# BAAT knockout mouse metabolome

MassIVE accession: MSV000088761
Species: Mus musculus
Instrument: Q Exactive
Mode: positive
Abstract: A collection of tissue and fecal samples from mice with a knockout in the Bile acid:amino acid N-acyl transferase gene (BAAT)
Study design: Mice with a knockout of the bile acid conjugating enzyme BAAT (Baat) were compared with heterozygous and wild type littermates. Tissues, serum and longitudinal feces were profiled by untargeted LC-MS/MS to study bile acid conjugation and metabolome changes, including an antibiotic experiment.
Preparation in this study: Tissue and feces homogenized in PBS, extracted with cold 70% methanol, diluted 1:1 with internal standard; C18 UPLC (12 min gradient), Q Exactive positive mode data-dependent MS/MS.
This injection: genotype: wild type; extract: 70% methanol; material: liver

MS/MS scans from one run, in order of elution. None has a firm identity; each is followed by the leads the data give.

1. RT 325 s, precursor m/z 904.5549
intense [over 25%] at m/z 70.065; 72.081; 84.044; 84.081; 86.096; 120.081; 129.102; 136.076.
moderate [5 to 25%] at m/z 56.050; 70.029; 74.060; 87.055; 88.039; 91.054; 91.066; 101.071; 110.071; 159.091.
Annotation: Low-mass fragments fit 159.091 C10H11N2+, 136.076 C8H10NO+, 110.071 C5H8N3+, 101.071 C4H9N2O+, 91.054 C7H7+, 88.039 C3H6NO2+, 87.055 C3H7N2O+, 86.096 C5H12N+, 84.081 C5H10N+, 84.044 C4H6NO+, 74.060 C3H8NO+, 72.081 C4H10N+, 70.065 C4H8N+, 70.029 C3H4NO+, 56.050 C3H6N+. Often a marker: 136.076 (tyrosine immonium), 110.071 (histidine immonium), 86.096 (leucine or isoleucine immonium); isomers are possible.

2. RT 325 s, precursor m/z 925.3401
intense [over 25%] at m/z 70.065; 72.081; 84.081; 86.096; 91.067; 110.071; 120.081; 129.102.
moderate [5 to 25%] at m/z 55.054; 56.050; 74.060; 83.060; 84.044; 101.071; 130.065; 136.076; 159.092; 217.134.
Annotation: Low-mass fragments fit 159.092 C10H11N2+, 136.076 C8H10NO+, 130.065 C9H8N+, 110.071 C5H8N3+, 101.071 C4H9N2O+, 86.096 C5H12N+, 84.081 C5H10N+, 84.044 C4H6NO+, 83.060 C4H7N2+, 74.060 C3H8NO+, 72.081 C4H10N+, 70.065 C4H8N+, 56.050 C3H6N+, 55.054 C4H7+. Often a marker: 110.071 (histidine immonium), 86.096 (leucine or isoleucine immonium), 84.081 (lysine or pipecolate immonium); isomers are possible.

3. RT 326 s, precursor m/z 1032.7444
intense [over 25%] at m/z 70.065 [C4H8N+]; 72.081 [C4H10N+]; 84.081 [C5H10N+]; 86.096 [C5H12N+]; 91.065; 110.071 [C5H8N3+]; 120.081; 129.102.
moderate [5 to 25%] at m/z 55.055 [C4H7+]; 56.050 [C3H6N+]; 60.045 [C2H6NO+]; 69.070 [C5H9+]; 74.060 [C3H8NO+]; 83.060 [C4H7N2+]; 84.045 [C4H6NO+]; 136.076 [C8H10NO+].
faint [up to 5%] at m/z 130.106; 253.057.
Annotation: Best ion formula, uncertain: C58H102N3O12+. This ion alone may not settle the call. Estimated probability 0.75.

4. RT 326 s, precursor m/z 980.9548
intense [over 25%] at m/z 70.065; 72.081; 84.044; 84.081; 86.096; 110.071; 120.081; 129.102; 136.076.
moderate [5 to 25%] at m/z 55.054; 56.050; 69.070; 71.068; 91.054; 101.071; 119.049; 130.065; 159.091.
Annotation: Low-mass fragments fit 159.091 C10H11N2+, 136.076 C8H10NO+, 130.065 C9H8N+, 110.071 C5H8N3+, 101.071 C4H9N2O+, 91.054 C7H7+, 86.096 C5H12N+, 84.081 C5H10N+, 84.044 C4H6NO+, 72.081 C4H10N+, 70.065 C4H8N+, 69.070 C5H9+, 56.050 C3H6N+, 55.054 C4H7+. Often a marker: 136.076 (tyrosine immonium), 110.071 (histidine immonium), 86.096 (leucine or isoleucine immonium); isomers are possible.

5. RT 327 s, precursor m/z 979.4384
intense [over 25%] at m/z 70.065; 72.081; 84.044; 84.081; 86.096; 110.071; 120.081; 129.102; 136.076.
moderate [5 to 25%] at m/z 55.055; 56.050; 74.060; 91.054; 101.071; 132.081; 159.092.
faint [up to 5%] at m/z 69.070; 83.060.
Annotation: Low-mass fragments fit 159.092 C10H11N2+, 136.076 C8H10NO+, 132.081 C9H10N+, 110.071 C5H8N3+, 101.071 C4H9N2O+, 91.054 C7H7+, 86.096 C5H12N+, 84.081 C5H10N+, 84.044 C4H6NO+, 74.060 C3H8NO+, 72.081 C4H10N+, 70.065 C4H8N+, 56.050 C3H6N+, 55.055 C4H7+. Often a marker: 136.076 (tyrosine immonium), 110.071 (histidine immonium), 86.096 (leucine or isoleucine immonium); isomers are possible.

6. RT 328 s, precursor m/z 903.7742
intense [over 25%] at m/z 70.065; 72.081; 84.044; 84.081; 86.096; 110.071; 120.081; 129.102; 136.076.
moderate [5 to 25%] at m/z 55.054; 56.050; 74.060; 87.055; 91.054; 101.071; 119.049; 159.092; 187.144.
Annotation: Low-mass fragments fit 159.092 C10H11N2+, 136.076 C8H10NO+, 110.071 C5H8N3+, 101.071 C4H9N2O+, 91.054 C7H7+, 87.055 C3H7N2O+, 86.096 C5H12N+, 84.081 C5H10N+, 84.044 C4H6NO+, 74.060 C3H8NO+, 72.081 C4H10N+, 70.065 C4H8N+, 56.050 C3H6N+, 55.054 C4H7+. Often a marker: 136.076 (tyrosine immonium), 110.071 (histidine immonium), 86.096 (leucine or isoleucine immonium); isomers are possible.

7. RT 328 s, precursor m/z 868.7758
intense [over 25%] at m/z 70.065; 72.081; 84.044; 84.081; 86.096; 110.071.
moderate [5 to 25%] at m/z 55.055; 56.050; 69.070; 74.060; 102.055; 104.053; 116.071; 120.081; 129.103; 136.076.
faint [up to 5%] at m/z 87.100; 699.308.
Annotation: Low-mass fragments fit 136.076 C8H10NO+, 116.071 C5H10NO2+, 110.071 C5H8N3+, 102.055 C4H8NO2+, 86.096 C5H12N+, 84.081 C5H10N+, 84.044 C4H6NO+, 74.060 C3H8NO+, 72.081 C4H10N+, 70.065 C4H8N+, 69.070 C5H9+, 56.050 C3H6N+, 55.055 C4H7+. Often a marker: 110.071 (histidine immonium), 86.096 (leucine or isoleucine immonium), 84.081 (lysine or pipecolate immonium); isomers are possible.

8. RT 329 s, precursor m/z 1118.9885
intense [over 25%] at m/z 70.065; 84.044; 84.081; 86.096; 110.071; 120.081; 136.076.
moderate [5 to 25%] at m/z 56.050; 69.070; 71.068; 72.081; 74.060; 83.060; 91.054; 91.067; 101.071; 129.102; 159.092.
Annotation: Low-mass fragments fit 159.092 C10H11N2+, 136.076 C8H10NO+, 110.071 C5H8N3+, 101.071 C4H9N2O+, 91.054 C7H7+, 86.096 C5H12N+, 84.081 C5H10N+, 84.044 C4H6NO+, 83.060 C4H7N2+, 74.060 C3H8NO+, 72.081 C4H10N+, 70.065 C4H8N+, 69.070 C5H9+, 56.050 C3H6N+. Often a marker: 136.076 (tyrosine immonium), 110.071 (histidine immonium), 86.096 (leucine or isoleucine immonium); isomers are possible.

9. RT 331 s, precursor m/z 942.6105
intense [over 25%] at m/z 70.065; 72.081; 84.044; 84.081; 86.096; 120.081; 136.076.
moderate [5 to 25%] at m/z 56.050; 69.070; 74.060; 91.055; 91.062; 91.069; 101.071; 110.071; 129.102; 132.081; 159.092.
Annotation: Low-mass fragments fit 159.092 C10H11N2+, 136.076 C8H10NO+, 132.081 C9H10N+, 110.071 C5H8N3+, 101.071 C4H9N2O+, 91.055 C7H7+, 86.096 C5H12N+, 84.081 C5H10N+, 84.044 C4H6NO+, 74.060 C3H8NO+, 72.081 C4H10N+, 70.065 C4H8N+, 69.070 C5H9+, 56.050 C3H6N+. Often a marker: 136.076 (tyrosine immonium), 110.071 (histidine immonium), 86.096 (leucine or isoleucine immonium); isomers are possible.

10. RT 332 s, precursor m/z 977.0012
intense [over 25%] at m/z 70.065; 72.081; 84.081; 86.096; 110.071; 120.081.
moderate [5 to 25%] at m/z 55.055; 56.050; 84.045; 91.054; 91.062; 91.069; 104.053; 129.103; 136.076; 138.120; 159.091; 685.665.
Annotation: Low-mass fragments fit 159.091 C10H11N2+, 136.076 C8H10NO+, 110.071 C5H8N3+, 91.054 C7H7+, 86.096 C5H12N+, 84.081 C5H10N+, 84.045 C4H6NO+, 72.081 C4H10N+, 70.065 C4H8N+, 56.050 C3H6N+, 55.055 C4H7+. Often a marker: 110.071 (histidine immonium), 86.096 (leucine or isoleucine immonium), 84.081 (lysine or pipecolate immonium); isomers are possible.

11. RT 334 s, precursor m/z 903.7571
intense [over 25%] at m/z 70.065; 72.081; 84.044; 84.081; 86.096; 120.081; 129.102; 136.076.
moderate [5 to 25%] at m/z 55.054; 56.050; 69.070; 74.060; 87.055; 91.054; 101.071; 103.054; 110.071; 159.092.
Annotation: Low-mass fragments fit 159.092 C10H11N2+, 136.076 C8H10NO+, 110.071 C5H8N3+, 103.054 C8H7+, 101.071 C4H9N2O+, 91.054 C7H7+, 87.055 C3H7N2O+, 86.096 C5H12N+, 84.081 C5H10N+, 84.044 C4H6NO+, 74.060 C3H8NO+, 72.081 C4H10N+, 70.065 C4H8N+, 69.070 C5H9+, 56.050 C3H6N+, 55.054 C4H7+. Often a marker: 136.076 (tyrosine immonium), 110.071 (histidine immonium), 86.096 (leucine or isoleucine immonium); isomers are possible.

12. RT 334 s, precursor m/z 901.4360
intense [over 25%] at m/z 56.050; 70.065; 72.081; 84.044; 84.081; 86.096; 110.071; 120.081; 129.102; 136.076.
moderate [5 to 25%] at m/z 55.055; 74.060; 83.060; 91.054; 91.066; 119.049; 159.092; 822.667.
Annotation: Low-mass fragments fit 159.092 C10H11N2+, 136.076 C8H10NO+, 110.071 C5H8N3+, 91.054 C7H7+, 86.096 C5H12N+, 84.081 C5H10N+, 84.044 C4H6NO+, 83.060 C4H7N2+, 74.060 C3H8NO+, 72.081 C4H10N+, 70.065 C4H8N+, 56.050 C3H6N+, 55.055 C4H7+. Often a marker: 136.076 (tyrosine immonium), 110.071 (histidine immonium), 86.096 (leucine or isoleucine immonium); isomers are possible.

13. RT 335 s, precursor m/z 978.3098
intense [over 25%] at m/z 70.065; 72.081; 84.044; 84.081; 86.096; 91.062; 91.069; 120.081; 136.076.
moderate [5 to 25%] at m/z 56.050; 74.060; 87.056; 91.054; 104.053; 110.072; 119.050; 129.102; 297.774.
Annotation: Low-mass fragments fit 136.076 C8H10NO+, 91.054 C7H7+, 87.056 C3H7N2O+, 86.096 C5H12N+, 84.081 C5H10N+, 84.044 C4H6NO+, 74.060 C3H8NO+, 72.081 C4H10N+, 70.065 C4H8N+, 56.050 C3H6N+. Often a marker: 136.076 (tyrosine immonium), 86.096 (leucine or isoleucine immonium), 84.081 (lysine or pipecolate immonium); isomers are possible.

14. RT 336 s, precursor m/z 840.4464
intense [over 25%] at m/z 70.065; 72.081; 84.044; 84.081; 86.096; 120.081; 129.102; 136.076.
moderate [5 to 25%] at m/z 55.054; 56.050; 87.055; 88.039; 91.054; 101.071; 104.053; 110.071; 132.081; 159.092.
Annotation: Low-mass fragments fit 159.092 C10H11N2+, 136.076 C8H10NO+, 132.081 C9H10N+, 110.071 C5H8N3+, 101.071 C4H9N2O+, 91.054 C7H7+, 88.039 C3H6NO2+, 87.055 C3H7N2O+, 86.096 C5H12N+, 84.081 C5H10N+, 84.044 C4H6NO+, 72.081 C4H10N+, 70.065 C4H8N+, 56.050 C3H6N+, 55.054 C4H7+. Often a marker: 136.076 (tyrosine immonium), 110.071 (histidine immonium), 86.096 (leucine or isoleucine immonium); isomers are possible.

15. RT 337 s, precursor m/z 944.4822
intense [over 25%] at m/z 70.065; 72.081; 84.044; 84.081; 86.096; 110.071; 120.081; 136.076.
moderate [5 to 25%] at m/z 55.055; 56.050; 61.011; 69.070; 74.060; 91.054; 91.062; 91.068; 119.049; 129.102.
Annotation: Low-mass fragments fit 136.076 C8H10NO+, 110.071 C5H8N3+, 91.054 C7H7+, 86.096 C5H12N+, 84.081 C5H10N+, 84.044 C4H6NO+, 74.060 C3H8NO+, 72.081 C4H10N+, 70.065 C4H8N+, 69.070 C5H9+, 56.050 C3H6N+, 55.055 C4H7+. Often a marker: 136.076 (tyrosine immonium), 110.071 (histidine immonium), 86.096 (leucine or isoleucine immonium); isomers are possible.

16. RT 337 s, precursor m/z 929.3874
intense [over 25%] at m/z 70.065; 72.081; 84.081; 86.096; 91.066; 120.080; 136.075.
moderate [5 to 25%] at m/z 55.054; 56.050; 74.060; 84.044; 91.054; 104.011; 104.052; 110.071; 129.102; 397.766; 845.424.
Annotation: Low-mass fragments fit 136.075 C8H10NO+, 110.071 C5H8N3+, 91.054 C7H7+, 86.096 C5H12N+, 84.081 C5H10N+, 84.044 C4H6NO+, 74.060 C3H8NO+, 72.081 C4H10N+, 70.065 C4H8N+, 56.050 C3H6N+, 55.054 C4H7+. Often a marker: 136.075 (tyrosine immonium), 110.071 (histidine immonium), 86.096 (leucine or isoleucine immonium); isomers are possible.

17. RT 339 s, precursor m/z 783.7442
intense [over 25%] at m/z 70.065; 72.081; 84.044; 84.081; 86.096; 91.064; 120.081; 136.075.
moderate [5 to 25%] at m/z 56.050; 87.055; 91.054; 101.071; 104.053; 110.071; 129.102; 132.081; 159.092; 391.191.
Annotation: Low-mass fragments fit 159.092 C10H11N2+, 136.075 C8H10NO+, 132.081 C9H10N+, 110.071 C5H8N3+, 101.071 C4H9N2O+, 91.054 C7H7+, 87.055 C3H7N2O+, 86.096 C5H12N+, 84.081 C5H10N+, 84.044 C4H6NO+, 72.081 C4H10N+, 70.065 C4H8N+, 56.050 C3H6N+. Often a marker: 136.075 (tyrosine immonium), 110.071 (histidine immonium), 86.096 (leucine or isoleucine immonium); isomers are possible.

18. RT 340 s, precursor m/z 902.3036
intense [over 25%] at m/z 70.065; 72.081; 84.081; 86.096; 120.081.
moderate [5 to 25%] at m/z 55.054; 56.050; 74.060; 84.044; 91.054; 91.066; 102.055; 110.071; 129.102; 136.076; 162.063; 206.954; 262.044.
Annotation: Low-mass fragments fit 136.076 C8H10NO+, 110.071 C5H8N3+, 102.055 C4H8NO2+, 91.054 C7H7+, 86.096 C5H12N+, 84.081 C5H10N+, 84.044 C4H6NO+, 74.060 C3H8NO+, 72.081 C4H10N+, 70.065 C4H8N+, 56.050 C3H6N+, 55.054 C4H7+. Often a marker: 110.071 (histidine immonium), 86.096 (leucine or isoleucine immonium), 84.081 (lysine or pipecolate immonium); isomers are possible.

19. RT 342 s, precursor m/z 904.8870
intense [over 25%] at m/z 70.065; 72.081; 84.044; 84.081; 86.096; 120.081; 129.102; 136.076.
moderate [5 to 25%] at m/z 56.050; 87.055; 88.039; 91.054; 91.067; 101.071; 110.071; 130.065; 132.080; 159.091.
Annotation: Low-mass fragments fit 159.091 C10H11N2+, 136.076 C8H10NO+, 132.080 C9H10N+, 130.065 C9H8N+, 110.071 C5H8N3+, 101.071 C4H9N2O+, 91.054 C7H7+, 88.039 C3H6NO2+, 87.055 C3H7N2O+, 86.096 C5H12N+, 84.081 C5H10N+, 84.044 C4H6NO+, 72.081 C4H10N+, 70.065 C4H8N+, 56.050 C3H6N+. Often a marker: 136.076 (tyrosine immonium), 110.071 (histidine immonium), 91.054 (benzyl or tropylium); isomers are possible.

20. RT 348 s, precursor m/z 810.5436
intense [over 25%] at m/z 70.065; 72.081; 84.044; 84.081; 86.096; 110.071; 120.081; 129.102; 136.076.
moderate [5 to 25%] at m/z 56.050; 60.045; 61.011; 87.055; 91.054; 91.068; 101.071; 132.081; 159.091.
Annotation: Low-mass fragments fit 159.091 C10H11N2+, 136.076 C8H10NO+, 132.081 C9H10N+, 110.071 C5H8N3+, 101.071 C4H9N2O+, 91.054 C7H7+, 87.055 C3H7N2O+, 86.096 C5H12N+, 84.081 C5H10N+, 84.044 C4H6NO+, 72.081 C4H10N+, 70.065 C4H8N+, 60.045 C2H6NO+, 56.050 C3H6N+. Often a marker: 159.091 (tryptophan immonium), 136.076 (tyrosine immonium), 110.071 (histidine immonium); isomers are possible.

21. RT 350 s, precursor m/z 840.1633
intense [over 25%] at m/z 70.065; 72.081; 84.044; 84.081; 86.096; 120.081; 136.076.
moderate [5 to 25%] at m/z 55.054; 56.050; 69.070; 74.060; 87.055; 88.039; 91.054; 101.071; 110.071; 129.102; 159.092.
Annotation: Low-mass fragments fit 159.092 C10H11N2+, 136.076 C8H10NO+, 110.071 C5H8N3+, 101.071 C4H9N2O+, 91.054 C7H7+, 88.039 C3H6NO2+, 87.055 C3H7N2O+, 86.096 C5H12N+, 84.081 C5H10N+, 84.044 C4H6NO+, 74.060 C3H8NO+, 72.081 C4H10N+, 70.065 C4H8N+, 69.070 C5H9+, 56.050 C3H6N+, 55.054 C4H7+. Often a marker: 136.076 (tyrosine immonium), 110.071 (histidine immonium), 86.096 (leucine or isoleucine immonium); isomers are possible.

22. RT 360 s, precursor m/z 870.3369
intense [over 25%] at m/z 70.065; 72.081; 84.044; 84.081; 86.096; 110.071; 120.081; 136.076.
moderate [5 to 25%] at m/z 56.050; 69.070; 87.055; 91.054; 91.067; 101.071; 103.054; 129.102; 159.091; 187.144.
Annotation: Low-mass fragments fit 159.091 C10H11N2+, 136.076 C8H10NO+, 110.071 C5H8N3+, 103.054 C8H7+, 101.071 C4H9N2O+, 91.054 C7H7+, 87.055 C3H7N2O+, 86.096 C5H12N+, 84.081 C5H10N+, 84.044 C4H6NO+, 72.081 C4H10N+, 70.065 C4H8N+, 69.070 C5H9+, 56.050 C3H6N+. Often a marker: 136.076 (tyrosine immonium), 110.071 (histidine immonium), 86.096 (leucine or isoleucine immonium); isomers are possible.

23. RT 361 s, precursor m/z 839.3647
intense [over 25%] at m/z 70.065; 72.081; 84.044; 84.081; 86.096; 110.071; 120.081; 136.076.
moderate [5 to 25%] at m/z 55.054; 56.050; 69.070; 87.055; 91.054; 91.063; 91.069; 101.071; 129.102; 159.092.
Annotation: Low-mass fragments fit 159.092 C10H11N2+, 136.076 C8H10NO+, 110.071 C5H8N3+, 101.071 C4H9N2O+, 91.054 C7H7+, 87.055 C3H7N2O+, 86.096 C5H12N+, 84.081 C5H10N+, 84.044 C4H6NO+, 72.081 C4H10N+, 70.065 C4H8N+, 69.070 C5H9+, 56.050 C3H6N+, 55.054 C4H7+. Often a marker: 136.076 (tyrosine immonium), 110.071 (histidine immonium), 86.096 (leucine or isoleucine immonium); isomers are possible.

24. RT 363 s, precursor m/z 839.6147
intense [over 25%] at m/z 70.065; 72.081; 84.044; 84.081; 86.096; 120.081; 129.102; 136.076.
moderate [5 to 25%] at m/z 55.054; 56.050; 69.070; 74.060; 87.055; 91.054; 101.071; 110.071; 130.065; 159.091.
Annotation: Low-mass fragments fit 159.091 C10H11N2+, 136.076 C8H10NO+, 130.065 C9H8N+, 110.071 C5H8N3+, 101.071 C4H9N2O+, 91.054 C7H7+, 87.055 C3H7N2O+, 86.096 C5H12N+, 84.081 C5H10N+, 84.044 C4H6NO+, 74.060 C3H8NO+, 72.081 C4H10N+, 70.065 C4H8N+, 69.070 C5H9+, 56.050 C3H6N+, 55.054 C4H7+. Often a marker: 159.091 (tryptophan immonium), 136.076 (tyrosine immonium), 110.071 (histidine immonium); isomers are possible.

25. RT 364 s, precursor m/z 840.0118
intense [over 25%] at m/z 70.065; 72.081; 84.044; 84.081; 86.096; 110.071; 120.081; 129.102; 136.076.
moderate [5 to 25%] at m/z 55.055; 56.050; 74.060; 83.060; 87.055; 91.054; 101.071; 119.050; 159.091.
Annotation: Low-mass fragments fit 159.091 C10H11N2+, 136.076 C8H10NO+, 110.071 C5H8N3+, 101.071 C4H9N2O+, 91.054 C7H7+, 87.055 C3H7N2O+, 86.096 C5H12N+, 84.081 C5H10N+, 84.044 C4H6NO+, 83.060 C4H7N2+, 74.060 C3H8NO+, 72.081 C4H10N+, 70.065 C4H8N+, 56.050 C3H6N+, 55.055 C4H7+. Often a marker: 136.076 (tyrosine immonium), 110.071 (histidine immonium), 91.054 (benzyl or tropylium); isomers are possible.
